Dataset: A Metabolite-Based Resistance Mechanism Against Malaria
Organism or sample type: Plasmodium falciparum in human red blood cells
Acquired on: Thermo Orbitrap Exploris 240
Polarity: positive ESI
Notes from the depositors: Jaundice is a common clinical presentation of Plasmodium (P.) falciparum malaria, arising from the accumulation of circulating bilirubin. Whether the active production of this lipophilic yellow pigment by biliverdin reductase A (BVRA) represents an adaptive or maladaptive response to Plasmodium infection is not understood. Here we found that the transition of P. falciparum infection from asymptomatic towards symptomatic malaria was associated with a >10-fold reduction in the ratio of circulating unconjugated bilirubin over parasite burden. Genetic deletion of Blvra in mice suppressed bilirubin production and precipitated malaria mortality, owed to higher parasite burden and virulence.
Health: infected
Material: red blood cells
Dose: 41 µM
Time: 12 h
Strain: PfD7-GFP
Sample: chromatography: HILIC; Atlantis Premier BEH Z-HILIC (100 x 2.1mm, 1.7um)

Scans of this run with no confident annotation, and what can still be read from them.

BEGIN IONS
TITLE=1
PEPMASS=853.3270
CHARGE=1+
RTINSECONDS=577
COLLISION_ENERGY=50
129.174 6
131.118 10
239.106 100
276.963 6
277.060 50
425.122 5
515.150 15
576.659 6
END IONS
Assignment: Likely multiply charged ion. Another ion of the same compound would help confirm this.

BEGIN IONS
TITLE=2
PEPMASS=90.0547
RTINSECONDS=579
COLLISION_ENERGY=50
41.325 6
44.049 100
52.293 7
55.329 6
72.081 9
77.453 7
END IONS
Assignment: Tentatively Alanine, CC(N)C(=O)O (C3H7NO2, [M+H]+). Class: Carboxylic acids and derivatives.
Peaks: 44.049: C2H6N+
Ranked candidates for C3H7NO2 [M+H]+: Alanine, CC(N)C(=O)O 0.51 | Sarcosine, CNCC(=O)O 0.13 | other 0.36

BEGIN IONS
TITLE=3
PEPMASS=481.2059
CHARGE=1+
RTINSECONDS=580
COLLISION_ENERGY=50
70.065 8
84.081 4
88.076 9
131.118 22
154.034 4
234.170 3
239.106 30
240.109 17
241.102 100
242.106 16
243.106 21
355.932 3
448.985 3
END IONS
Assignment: By mass alone: 131.118 C6H15N2O+, 88.076 C4H10NO+, 70.065 C4H8N+. The spectrum may be mixed.

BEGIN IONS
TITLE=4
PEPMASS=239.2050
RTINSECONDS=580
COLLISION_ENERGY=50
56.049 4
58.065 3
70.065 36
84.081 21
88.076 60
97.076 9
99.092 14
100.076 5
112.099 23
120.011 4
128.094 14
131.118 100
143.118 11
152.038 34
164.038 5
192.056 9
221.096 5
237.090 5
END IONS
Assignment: Unknown. The spectrum may be mixed.

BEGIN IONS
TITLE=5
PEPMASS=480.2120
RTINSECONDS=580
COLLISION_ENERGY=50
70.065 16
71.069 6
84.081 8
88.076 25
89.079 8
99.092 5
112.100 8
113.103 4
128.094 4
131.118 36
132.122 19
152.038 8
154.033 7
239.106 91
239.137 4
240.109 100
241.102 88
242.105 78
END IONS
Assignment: By mass alone: 131.118 C6H15N2O+, 88.076 C4H10NO+, 84.081 C5H10N+, 70.065 C4H8N+. Commonly read as 70.065 (proline immonium), though other structures fit. The spectrum may be mixed.

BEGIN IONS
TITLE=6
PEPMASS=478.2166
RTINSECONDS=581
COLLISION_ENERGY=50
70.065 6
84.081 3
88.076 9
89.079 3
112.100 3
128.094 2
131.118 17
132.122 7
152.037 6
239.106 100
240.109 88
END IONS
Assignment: By mass alone: 131.118 C6H15N2O+, 88.076 C4H10NO+, 70.065 C4H8N+.

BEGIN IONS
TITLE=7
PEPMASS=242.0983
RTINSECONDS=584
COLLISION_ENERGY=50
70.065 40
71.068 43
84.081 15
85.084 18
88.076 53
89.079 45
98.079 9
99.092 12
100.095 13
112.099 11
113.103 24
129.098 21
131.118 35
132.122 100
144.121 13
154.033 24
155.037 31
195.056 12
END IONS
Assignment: By mass alone: 88.076 C4H10NO+, 84.081 C5H10N+, 70.065 C4H8N+. Commonly read as 84.081 (lysine or pipecolate immonium), 70.065 (proline immonium), though other structures fit. The spectrum may be mixed.

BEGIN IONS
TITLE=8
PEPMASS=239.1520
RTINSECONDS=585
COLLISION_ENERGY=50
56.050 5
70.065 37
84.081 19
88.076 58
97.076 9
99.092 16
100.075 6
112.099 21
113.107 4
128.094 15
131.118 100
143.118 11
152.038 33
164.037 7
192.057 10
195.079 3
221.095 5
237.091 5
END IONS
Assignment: By mass alone: 143.118 C7H15N2O+, 131.118 C6H15N2O+, 99.092 C5H11N2+, 97.076 C5H9N2+, 88.076 C4H10NO+, 84.081 C5H10N+, 70.065 C4H8N+. Commonly read as 84.081 (lysine or pipecolate immonium), 70.065 (proline immonium), though other structures fit. The spectrum may be mixed.
